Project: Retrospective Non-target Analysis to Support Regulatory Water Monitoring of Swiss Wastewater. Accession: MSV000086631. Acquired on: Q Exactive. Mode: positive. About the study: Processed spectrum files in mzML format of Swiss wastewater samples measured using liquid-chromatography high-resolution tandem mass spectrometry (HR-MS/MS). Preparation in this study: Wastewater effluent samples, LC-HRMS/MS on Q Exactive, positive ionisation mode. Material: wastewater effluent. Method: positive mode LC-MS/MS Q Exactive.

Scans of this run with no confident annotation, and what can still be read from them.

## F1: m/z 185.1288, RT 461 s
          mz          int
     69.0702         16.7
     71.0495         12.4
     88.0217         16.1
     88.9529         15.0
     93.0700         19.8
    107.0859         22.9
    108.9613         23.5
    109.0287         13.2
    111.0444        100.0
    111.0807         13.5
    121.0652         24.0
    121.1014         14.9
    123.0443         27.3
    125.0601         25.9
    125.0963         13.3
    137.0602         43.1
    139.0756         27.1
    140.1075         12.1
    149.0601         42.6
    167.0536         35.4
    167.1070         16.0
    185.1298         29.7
Best ion formula, uncertain: C9H17N2O2+. (p = 0.89).
Peak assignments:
  69.0702: C5H9+
  71.0495: C4H7O+
  93.0700: C7H9+
  107.0859: C8H11+
  111.0444: C6H7O2+
  111.0807: C7H11O+
  121.0652: C8H9O+
  125.0601: C7H9O2+
  125.0963: C8H13O+
  139.0756: C8H11O2+
  140.1075: C8H14NO+
  185.1298: C9H17N2O2+ (precursor)

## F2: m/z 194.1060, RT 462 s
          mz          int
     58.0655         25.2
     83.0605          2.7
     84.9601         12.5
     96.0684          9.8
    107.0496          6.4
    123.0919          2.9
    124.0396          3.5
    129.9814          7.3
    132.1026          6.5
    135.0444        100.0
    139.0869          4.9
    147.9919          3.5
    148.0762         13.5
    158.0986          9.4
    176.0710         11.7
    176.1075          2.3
Small ions: 58.0655 C3H8N+.

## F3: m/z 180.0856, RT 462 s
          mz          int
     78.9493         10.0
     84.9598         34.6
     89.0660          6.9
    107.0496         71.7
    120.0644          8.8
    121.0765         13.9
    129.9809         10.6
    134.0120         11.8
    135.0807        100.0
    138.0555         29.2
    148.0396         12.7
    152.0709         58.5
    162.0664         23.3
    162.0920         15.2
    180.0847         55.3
No confident match or formula.

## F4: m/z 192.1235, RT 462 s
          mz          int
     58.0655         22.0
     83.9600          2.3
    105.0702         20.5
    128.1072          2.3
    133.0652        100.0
Best ion formula, uncertain: C8H18NO4+. This spectrum alone may not be enough to confirm it.

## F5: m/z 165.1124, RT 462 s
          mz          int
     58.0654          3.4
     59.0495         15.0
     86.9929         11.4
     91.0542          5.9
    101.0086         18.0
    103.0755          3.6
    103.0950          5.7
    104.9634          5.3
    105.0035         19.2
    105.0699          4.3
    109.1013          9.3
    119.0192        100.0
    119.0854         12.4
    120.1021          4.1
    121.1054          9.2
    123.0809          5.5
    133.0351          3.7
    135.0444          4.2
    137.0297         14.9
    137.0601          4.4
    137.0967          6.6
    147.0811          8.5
Best ion formula, uncertain: C7H17O4+. This spectrum alone may not be enough to confirm it. Much of the strong signal is not assigned to this ion.

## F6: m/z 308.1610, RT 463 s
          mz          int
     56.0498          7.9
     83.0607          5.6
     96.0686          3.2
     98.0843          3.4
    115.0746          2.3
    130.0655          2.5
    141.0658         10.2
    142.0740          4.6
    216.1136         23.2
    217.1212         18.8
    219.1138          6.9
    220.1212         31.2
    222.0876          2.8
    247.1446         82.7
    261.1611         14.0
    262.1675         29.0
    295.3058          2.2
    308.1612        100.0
Small ions: 141.0658 C6H9N2O2+, 83.0607 C4H7N2+, 56.0498 C3H6N+.

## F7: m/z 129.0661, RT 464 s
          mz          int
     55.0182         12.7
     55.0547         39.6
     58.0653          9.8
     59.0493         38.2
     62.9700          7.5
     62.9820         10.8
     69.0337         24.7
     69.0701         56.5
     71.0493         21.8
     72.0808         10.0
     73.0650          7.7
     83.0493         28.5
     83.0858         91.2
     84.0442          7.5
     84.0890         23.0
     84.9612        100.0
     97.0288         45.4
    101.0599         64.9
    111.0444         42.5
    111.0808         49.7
The ion is C5H9N2O2+.

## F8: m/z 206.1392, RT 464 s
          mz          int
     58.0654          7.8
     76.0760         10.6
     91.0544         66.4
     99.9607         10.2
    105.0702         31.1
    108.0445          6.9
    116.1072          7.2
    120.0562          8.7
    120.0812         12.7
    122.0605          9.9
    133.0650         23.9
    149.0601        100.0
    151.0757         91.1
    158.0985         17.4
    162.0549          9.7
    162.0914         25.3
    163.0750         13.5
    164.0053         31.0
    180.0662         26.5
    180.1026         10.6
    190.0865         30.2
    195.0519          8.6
Best ion formula, uncertain: C9H20NO4+. This spectrum alone may not be enough to confirm it. Much of the strong signal is not assigned to this ion.

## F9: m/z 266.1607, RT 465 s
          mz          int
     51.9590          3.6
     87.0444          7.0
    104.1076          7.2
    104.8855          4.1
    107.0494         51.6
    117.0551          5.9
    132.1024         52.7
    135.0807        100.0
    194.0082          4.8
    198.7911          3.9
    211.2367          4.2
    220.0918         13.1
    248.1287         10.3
The ion is C11H24NO6+. A better scan would help confirm this. (p = 0.96).
Peak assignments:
  87.0444: C4H7O2+
  107.0494: C7H7O+
  117.0551: C5H9O3+
  135.0807: C9H11O+

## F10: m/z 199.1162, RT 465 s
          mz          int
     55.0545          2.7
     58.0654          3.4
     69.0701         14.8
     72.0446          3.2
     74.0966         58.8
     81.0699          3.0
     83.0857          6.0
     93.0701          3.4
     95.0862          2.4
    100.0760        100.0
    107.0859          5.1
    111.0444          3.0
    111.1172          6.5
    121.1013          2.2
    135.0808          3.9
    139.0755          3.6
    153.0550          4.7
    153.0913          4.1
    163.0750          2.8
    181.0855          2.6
Small ions: 111.1172 C8H15+, 107.0859 C8H11+, 100.0760 C5H10NO+, 83.0857 C6H11+, 74.0966 C4H12N+, 69.0701 C5H9+.

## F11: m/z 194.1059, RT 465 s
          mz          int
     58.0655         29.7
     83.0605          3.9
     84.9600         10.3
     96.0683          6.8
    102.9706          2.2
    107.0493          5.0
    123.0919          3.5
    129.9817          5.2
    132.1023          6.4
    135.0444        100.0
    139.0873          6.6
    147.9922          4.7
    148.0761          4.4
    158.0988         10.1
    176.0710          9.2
Small ions: 139.0873 C7H11N2O+, 58.0655 C3H8N+.

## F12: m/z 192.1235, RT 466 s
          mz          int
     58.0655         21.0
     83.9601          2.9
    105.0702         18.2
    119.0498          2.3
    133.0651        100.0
Best ion formula, uncertain: C8H18NO4+. This spectrum alone may not be enough to confirm it.

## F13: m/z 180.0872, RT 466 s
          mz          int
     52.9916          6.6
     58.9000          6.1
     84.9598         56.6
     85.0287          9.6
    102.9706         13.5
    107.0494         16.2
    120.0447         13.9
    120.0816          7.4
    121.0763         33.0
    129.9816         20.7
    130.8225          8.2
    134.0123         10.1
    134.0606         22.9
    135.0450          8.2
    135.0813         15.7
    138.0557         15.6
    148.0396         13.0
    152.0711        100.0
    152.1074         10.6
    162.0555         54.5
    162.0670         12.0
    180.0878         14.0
No confident match or formula.

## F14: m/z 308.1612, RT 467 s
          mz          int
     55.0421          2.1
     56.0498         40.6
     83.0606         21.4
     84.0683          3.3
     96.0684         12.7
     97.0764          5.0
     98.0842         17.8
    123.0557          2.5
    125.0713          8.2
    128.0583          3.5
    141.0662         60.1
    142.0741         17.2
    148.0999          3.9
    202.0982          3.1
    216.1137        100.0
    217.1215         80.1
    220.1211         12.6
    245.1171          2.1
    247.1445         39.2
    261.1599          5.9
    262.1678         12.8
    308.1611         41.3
Candidate ion formulas, none certain: C15H22N3O4+ (100% of fragment height). The first would be C15H21N3O4 as [M+H]+. Assuming C15H22N3O4+: fragments: 247.1445 C14H19N2O2+, 216.1137 C12H14N3O+, 141.0662 C6H9N2O2+, 125.0713 C6H9N2O+, 97.0764 C5H9N2+, 83.0606 C4H7N2+, 56.0498 C3H6N+.

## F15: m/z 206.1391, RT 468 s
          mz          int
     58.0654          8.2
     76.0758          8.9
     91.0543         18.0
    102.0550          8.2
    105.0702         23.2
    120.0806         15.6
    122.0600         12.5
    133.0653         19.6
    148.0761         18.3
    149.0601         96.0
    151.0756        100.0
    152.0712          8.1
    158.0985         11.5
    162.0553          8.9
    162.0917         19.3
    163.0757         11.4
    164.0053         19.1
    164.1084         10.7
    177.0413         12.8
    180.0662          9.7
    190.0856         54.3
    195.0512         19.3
Best ion formula, uncertain: C9H20NO4+. This spectrum alone may not be enough to confirm it. Much of the strong signal is not assigned to this ion.

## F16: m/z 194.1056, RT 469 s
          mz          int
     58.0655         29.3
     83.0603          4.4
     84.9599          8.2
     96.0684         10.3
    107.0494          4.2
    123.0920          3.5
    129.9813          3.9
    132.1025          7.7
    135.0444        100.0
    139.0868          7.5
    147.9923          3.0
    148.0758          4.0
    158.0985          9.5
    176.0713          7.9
Small ions: 139.0868 C7H11N2O+, 58.0655 C3H8N+.

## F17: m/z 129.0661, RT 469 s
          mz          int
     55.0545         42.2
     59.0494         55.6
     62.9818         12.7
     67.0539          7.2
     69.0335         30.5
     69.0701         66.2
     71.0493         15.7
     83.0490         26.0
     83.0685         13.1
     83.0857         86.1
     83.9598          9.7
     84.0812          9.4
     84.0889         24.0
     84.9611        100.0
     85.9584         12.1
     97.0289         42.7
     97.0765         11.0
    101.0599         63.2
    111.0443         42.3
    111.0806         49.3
The ion is C5H9N2O2+.

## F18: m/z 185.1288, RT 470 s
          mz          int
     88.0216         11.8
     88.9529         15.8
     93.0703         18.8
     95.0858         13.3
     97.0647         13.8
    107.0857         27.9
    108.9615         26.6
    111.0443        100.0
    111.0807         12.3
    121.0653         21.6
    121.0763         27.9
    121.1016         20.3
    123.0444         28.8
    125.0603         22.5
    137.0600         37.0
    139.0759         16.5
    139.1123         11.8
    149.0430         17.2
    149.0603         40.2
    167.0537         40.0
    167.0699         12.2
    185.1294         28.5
Best ion formula, uncertain: C9H17N2O2+. (p = 0.89).
Peak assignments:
  93.0703: C7H9+
  95.0858: C7H11+
  97.0647: C6H9O+
  107.0857: C8H11+
  111.0443: C6H7O2+
  111.0807: C7H11O+
  121.0653: C8H9O+
  121.0763: C7H9N2+
  125.0603: C7H9O2+
  139.0759: C8H11O2+
  185.1294: C9H17N2O2+ (precursor)

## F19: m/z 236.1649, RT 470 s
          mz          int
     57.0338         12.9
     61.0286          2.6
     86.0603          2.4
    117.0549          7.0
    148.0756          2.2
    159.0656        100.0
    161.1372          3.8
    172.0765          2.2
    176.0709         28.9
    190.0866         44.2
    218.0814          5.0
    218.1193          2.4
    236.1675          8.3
Small ions: 57.0338 C3H5O+.

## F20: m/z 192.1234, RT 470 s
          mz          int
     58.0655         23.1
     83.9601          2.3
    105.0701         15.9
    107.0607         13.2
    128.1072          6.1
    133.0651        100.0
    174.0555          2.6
Best ion formula, uncertain: C8H18NO4+. This spectrum alone may not be enough to confirm it.

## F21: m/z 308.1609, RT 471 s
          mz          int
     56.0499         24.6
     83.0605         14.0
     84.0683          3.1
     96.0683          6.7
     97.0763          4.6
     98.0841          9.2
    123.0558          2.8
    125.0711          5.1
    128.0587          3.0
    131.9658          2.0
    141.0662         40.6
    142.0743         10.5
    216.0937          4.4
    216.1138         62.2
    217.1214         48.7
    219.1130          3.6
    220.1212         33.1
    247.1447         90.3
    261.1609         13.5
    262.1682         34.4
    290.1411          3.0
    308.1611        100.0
Small ions: 141.0662 C6H9N2O2+, 125.0711 C6H9N2O+, 97.0763 C5H9N2+, 83.0605 C4H7N2+, 56.0499 C3H6N+. Candidate ion formulas, none certain: C15H22N3O4+ (95% of fragment height).

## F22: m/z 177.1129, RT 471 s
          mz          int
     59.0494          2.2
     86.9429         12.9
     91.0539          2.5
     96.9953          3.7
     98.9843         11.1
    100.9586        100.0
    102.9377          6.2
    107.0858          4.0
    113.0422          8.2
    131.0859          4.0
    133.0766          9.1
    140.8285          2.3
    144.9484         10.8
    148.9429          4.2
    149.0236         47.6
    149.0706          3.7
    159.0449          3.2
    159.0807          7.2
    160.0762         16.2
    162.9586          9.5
The ion is C8H17O4+. A better scan would help confirm this.
